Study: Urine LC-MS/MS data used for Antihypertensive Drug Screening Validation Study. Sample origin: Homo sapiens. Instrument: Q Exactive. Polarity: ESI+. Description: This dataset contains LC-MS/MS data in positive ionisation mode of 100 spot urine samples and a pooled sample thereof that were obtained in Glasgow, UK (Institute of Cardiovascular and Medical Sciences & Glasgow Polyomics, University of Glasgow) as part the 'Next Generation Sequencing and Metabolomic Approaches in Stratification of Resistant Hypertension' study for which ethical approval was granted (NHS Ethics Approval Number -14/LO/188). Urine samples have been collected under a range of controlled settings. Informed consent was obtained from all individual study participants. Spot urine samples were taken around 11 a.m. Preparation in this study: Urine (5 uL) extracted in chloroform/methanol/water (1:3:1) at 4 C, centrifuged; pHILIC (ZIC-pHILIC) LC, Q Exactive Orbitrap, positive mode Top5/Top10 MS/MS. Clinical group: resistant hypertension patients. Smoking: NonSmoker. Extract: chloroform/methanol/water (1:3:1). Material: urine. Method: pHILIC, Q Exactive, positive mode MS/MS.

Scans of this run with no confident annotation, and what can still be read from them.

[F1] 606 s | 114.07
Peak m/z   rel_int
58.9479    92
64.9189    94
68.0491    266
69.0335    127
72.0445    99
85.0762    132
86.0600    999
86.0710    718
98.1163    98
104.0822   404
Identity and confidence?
Unassigned.

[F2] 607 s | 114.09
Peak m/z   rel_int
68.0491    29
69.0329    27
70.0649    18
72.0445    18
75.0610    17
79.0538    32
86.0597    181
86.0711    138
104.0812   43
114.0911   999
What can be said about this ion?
Low-mass fragments fit 86.0711 C3H8N3+, 86.0597 C4H8NO+, 72.0445 C3H6NO+, 70.0649 C4H8N+, 68.0491 C4H6N+.

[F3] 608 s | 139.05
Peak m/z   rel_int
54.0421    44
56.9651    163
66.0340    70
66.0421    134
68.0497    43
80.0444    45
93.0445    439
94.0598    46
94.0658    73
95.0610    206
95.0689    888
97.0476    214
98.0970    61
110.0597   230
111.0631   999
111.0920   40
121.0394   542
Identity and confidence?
Low-mass fragments fit 121.0394 C6H5N2O+, 93.0445 C5H5N2+, 66.0340 C4H4N+.

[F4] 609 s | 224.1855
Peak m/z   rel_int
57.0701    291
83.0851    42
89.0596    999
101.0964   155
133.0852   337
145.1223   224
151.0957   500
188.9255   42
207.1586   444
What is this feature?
Unknown.

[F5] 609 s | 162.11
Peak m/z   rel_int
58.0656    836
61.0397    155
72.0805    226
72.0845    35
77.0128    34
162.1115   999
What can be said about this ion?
Unknown.

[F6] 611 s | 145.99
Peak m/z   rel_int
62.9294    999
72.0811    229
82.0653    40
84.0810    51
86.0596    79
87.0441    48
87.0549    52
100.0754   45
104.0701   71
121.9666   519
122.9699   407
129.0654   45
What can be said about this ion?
Reads as inorganic or metal-containing ion.

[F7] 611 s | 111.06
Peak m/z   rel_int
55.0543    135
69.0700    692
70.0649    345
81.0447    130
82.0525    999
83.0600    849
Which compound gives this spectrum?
Unassigned.

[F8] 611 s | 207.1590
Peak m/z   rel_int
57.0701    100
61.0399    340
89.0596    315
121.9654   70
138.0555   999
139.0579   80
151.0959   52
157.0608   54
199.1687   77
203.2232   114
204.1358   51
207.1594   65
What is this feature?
Low-mass fragments fit 89.0596 C4H9O2+, 57.0701 C4H9+. Possible markers: 89.0596 (polyethylene glycol unit).

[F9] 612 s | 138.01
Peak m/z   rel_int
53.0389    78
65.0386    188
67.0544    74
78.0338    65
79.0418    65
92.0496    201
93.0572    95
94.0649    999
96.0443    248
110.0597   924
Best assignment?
Low-mass fragments fit 78.0338 C5H4N+.

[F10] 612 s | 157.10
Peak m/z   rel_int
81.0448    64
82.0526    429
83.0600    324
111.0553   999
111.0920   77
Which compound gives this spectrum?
No annotation.

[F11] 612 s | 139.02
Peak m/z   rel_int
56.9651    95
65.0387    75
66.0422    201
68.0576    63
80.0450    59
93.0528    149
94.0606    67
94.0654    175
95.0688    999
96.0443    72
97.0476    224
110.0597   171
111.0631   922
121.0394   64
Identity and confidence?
Low-mass fragments fit 65.0387 C5H5+.

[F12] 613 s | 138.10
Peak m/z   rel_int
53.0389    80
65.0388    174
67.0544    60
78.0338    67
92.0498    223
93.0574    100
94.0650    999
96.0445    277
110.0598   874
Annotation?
Unknown.

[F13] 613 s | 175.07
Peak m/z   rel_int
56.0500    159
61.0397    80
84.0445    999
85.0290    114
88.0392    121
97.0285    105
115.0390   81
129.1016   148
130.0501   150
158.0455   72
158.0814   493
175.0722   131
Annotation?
Low-mass fragments fit 130.0501 C5H8NO3+, 115.0390 C5H7O3+, 97.0285 C5H5O2+, 88.0392 C3H6NO2+, 84.0445 C4H6NO+. Possible markers: 84.0445 (glutamate or glutamine fragment).

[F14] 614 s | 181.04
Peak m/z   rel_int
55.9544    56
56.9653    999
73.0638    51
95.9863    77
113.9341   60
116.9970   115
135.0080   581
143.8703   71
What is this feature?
Probably not a sample metabolite as such: calcium adduct ion, CaC5H9N4O+.

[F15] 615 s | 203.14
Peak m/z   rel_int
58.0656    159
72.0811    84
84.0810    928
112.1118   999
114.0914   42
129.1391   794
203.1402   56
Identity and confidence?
Low-mass fragments fit 129.1391 C7H17N2+, 112.1118 C7H14N+, 84.0810 C5H10N+, 72.0811 C4H10N+, 58.0656 C3H8N+. Possible markers: 84.0810 (lysine or pipecolate immonium).
